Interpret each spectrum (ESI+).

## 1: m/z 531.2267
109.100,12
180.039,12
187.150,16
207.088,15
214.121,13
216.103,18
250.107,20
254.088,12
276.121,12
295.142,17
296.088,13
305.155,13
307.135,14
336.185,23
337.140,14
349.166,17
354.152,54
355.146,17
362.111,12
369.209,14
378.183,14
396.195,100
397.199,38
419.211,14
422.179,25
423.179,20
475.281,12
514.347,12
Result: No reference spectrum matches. Formula: undetermined. Fragments with one fitting formula: 109.100 C8H13+. RT = 7.1 min

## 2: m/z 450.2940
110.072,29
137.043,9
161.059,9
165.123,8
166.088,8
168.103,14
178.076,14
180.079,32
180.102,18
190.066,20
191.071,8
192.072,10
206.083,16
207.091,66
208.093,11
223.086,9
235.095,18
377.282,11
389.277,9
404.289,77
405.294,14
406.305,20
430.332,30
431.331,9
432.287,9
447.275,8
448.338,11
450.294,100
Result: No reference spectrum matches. Formula: undetermined. Neutral losses: CO2 to 406.305, CH2O2 to 404.289. RT = 6.1 min

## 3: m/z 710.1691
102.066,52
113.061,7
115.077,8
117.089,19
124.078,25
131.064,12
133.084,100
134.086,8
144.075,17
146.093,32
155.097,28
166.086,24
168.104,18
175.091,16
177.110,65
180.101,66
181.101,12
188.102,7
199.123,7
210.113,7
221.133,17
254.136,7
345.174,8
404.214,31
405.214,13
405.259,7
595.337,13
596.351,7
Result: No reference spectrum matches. Formula: undetermined. Fragments with one fitting formula: 166.086 C9H12NO2+, 102.066 C3H8N3O+. RT = 6.3 min

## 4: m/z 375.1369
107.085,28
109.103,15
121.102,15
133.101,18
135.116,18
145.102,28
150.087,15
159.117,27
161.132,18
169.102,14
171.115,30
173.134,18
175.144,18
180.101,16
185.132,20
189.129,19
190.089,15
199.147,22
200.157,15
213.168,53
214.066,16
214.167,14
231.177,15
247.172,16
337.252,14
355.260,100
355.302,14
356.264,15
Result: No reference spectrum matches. Formula: undetermined. Fragments with one fitting formula: 161.132 C12H17+, 133.101 C10H13+, 121.102 C9H13+, 107.085 C8H11+. RT = 5.8 min

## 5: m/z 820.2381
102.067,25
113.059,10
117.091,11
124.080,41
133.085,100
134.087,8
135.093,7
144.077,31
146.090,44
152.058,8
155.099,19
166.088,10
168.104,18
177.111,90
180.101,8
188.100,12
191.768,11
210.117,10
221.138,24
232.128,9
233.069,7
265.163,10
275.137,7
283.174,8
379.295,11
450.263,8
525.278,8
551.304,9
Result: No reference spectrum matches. Formula: undetermined. Fragments with one fitting formula: 117.091 C6H13O2+, 113.059 C6H9O2+. RT = 6.5 min

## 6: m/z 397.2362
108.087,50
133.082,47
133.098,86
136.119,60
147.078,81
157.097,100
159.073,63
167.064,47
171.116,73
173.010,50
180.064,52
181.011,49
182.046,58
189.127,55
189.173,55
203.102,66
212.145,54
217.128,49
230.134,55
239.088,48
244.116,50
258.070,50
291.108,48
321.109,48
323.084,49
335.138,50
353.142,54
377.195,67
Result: Ion formula probably C25H33O4+. Some main peaks are unassigned, so the spectrum may be mixed. RT = 6.5 min

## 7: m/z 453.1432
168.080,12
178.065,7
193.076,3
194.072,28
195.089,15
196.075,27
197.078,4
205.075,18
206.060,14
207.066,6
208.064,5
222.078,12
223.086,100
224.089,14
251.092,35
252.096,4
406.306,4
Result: Tentatively CCCCc1nc(Cl)c(C(=O)O)n1Cc1ccc(-c2ccc(O)cc2-c2nn[nH]n2)cc1 or a related isomer (C22H21ClN6O3, [M+H]+). Class: Benzene and substituted derivatives. Confidence 0.52. RT = 6.4 min.
Peaks:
- 168.080 C12H10N+
- 178.065 C13H8N+
- 194.072 C11H13ClN+
- 196.075 C13H10NO+
- 205.075 C14H9N2+
- 206.060 C14H8NO+
- 208.064 C10H11ClN3+
- 222.078 C11H13ClN3+
- 223.086 C14H11N2O+
- 251.092 C14H11N4O+
Possible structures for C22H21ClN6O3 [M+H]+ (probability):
- CCCCc1nc(Cl)c(C(=O)O)n1Cc1ccc(-c2ccccc2-c2nn[nH]n2)c(O)c1 (in silico): 0.09
- CCCCc1nc(Cl)c(C(=O)O)n1Cc1ccc(-c2ccc(O)cc2-c2nn[nH]n2)cc1: 0.08
- CCCCc1nc(Cl)c(C(=O)O)n1Cc1ccc(-c2cc(O)ccc2-c2nn[nH]n2)cc1 (in silico): 0.04
- other: 0.79

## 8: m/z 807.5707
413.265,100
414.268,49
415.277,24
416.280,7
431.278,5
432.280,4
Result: Composition C48H80NaO8+; not identified further. A better scan would help confirm this. Confidence 0.95. RT = 7.8 min.
Peaks:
- 413.265 C24H38NaO4+
- 431.278 C26H39O5+

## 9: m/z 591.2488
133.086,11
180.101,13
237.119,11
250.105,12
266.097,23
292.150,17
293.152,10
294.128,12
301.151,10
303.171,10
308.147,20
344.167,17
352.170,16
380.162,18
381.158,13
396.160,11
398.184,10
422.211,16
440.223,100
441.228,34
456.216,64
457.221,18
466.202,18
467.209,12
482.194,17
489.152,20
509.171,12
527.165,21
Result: Likely formula C33H35FN2O7 ([M+H]+, ion C33H36FN2O7+). Confidence 0.76. RT = 6.8 min.
Peaks:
- 180.101 C10H14NO2+
- 266.097 C17H13FNO+
- 292.150 C20H19FN+
- 293.152 C20H21O2+
- 303.171 C14H24FN2O4+
- 308.147 C16H22NO5+
- 344.167 C23H21FN2+•
- 352.170 C22H23FNO2+
- 380.162 C26H22NO2+
- 381.158 C25H21N2O2+
- 396.160 C23H23FNO4+
- 440.223 C26H31FNO4+
- 466.202 C27H29FNO5+
- 509.171 C27H26FN2O7+
Possible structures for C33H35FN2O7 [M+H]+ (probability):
- CC(C)c1c(C(=O)Nc2ccc(O)cc2O)c(-c2ccccc2)c(-c2ccc(F)cc2)n1CCC(O)CC(O)CC(=O)O: 0.07
- CC(C)c1c(C(=O)Nc2ccc(O)cc2)c(-c2ccccc2)c(-c2ccc(F)c(O)c2)n1CCC(O)CC(O)CC(=O)O (in silico): 0.04
- CC(C)c1c(C(=O)Nc2ccc(O)cc2)c(-c2ccccc2O)c(-c2ccc(F)cc2)n1CCC(O)CC(O)CC(=O)O (in silico): 0.03
- other: 0.86

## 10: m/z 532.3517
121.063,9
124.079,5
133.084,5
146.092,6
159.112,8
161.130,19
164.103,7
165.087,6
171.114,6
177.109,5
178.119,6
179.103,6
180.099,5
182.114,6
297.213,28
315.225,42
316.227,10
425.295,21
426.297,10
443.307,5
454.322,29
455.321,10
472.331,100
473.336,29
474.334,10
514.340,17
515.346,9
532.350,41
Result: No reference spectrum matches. Formula: undetermined. Neutral losses: H2O to 514.340, C2H4O2 to 472.331. Fragments with one fitting formula: 146.092 C5H12N3O2+. RT = 6.6 min

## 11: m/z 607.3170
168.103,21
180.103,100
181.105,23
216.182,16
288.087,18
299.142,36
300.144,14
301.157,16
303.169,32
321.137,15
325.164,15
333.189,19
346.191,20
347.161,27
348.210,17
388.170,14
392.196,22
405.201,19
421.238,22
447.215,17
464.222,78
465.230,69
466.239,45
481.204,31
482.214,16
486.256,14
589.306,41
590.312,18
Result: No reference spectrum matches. Formula: undetermined. Neutral losses: H2O to 589.306. RT = 6.2 min

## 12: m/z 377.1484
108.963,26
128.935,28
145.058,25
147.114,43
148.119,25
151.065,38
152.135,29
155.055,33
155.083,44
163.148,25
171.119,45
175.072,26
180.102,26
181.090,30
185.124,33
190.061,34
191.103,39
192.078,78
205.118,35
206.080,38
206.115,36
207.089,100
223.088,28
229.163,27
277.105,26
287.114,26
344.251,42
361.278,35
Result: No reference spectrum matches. Formula: undetermined. Fragments with one fitting formula: 163.148 C12H19+. RT = 6.3 min

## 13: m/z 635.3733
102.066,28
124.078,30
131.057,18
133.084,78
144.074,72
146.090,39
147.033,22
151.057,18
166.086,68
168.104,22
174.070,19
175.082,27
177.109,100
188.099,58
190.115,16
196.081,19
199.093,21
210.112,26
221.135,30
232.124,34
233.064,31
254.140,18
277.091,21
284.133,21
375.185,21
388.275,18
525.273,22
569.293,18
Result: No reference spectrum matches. Formula: undetermined. Fragments with one fitting formula: 166.086 C9H12NO2+, 102.066 C3H8N3O+. RT = 6.5 min

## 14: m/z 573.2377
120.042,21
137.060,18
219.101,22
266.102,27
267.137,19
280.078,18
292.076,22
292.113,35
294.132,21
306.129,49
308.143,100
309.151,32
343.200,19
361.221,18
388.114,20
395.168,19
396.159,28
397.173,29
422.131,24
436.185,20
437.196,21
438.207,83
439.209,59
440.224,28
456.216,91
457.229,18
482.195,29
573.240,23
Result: Ion formula probably C33H34FN2O6+. Class: Pyrroles. A better scan would help confirm this. Confidence 0.64. RT = 7.1 min.
Peaks:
- 219.101 C13H15O3+
- 292.076 C18H11FNO2+
- 292.113 C19H15FNO+
- 294.132 C15H20NO5+
- 306.129 C20H17FNO+
- 361.221 C25H28FN+•
- 395.168 C27H22FNO+•
- 397.173 C22H25N2O5+
- 422.131 C28H19FO3+•
- 437.196 C26H29O6+
- 439.209 C26H31O6+
- 457.229 C29H30FN2O2+
- 573.240 C33H34FN2O6+ precursor

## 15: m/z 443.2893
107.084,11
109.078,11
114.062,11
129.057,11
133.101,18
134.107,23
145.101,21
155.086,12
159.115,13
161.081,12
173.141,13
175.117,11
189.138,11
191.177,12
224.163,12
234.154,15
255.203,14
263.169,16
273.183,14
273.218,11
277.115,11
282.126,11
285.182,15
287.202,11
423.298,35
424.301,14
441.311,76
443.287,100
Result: Ion formula probably C26H39N2O4+. A better scan would help confirm this. RT = 7.6 min

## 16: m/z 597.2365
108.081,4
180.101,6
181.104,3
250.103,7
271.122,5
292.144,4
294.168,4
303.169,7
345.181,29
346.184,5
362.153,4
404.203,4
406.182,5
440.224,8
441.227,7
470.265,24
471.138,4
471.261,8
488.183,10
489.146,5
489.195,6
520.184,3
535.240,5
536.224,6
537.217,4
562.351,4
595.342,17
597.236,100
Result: Likely para-Hydroxyatorvastatin, CC(C)c1c(C(=O)Nc2ccc(O)cc2)c(-c2ccccc2)c(-c2ccc(F)cc2)n1CCC(O)CC(O)CC(=O)O (C33H35FN2O6, [M+Na]+). Class: Pyrroles. Another ion of the same compound would help confirm this. Confidence 0.76. RT = 6.9 min.
Peaks:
- 180.101 C10H14NO2+
- 250.103 C17H13FN+
- 294.168 C14H25NNaO4+
- 406.182 C28H23FN2+•
- 471.261 C30H35N2O3+
- 520.184 C31H29NaO6+•
- 536.224 C31H33N2NaO5+•
- 597.236 C33H35FN2NaO6+ precursor

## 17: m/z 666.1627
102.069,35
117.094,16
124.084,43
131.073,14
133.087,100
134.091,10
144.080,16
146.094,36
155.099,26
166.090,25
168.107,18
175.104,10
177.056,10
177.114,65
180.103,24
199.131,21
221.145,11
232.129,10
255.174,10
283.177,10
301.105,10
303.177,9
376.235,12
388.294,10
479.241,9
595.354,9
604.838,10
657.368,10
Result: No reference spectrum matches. Formula: undetermined. Fragments with one fitting formula: 144.080 C10H10N+. RT = 6.2 min

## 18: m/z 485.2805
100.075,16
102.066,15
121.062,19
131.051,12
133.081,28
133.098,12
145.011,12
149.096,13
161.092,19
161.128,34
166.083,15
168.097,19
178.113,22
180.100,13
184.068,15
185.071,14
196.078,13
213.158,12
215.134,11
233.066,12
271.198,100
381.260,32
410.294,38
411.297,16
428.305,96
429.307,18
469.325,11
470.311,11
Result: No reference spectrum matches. Formula: undetermined. Fragments with one fitting formula: 161.128 C7H17N2O2+, 161.092 C6H13N2O3+, 149.096 C10H13O+, 102.066 C3H8N3O+. RT = 6.6 min

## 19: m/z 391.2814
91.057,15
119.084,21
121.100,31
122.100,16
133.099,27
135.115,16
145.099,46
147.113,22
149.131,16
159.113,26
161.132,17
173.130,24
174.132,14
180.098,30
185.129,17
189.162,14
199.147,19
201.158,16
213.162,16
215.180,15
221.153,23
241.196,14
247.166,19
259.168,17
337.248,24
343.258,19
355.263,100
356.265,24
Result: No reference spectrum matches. Formula: undetermined. Fragments with one fitting formula: 161.132 C12H17+, 121.100 C9H13+. RT = 5.8 min

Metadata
The study covers: Homo sapiens, Rattus norvegicus
Instrument: maXis
Preparation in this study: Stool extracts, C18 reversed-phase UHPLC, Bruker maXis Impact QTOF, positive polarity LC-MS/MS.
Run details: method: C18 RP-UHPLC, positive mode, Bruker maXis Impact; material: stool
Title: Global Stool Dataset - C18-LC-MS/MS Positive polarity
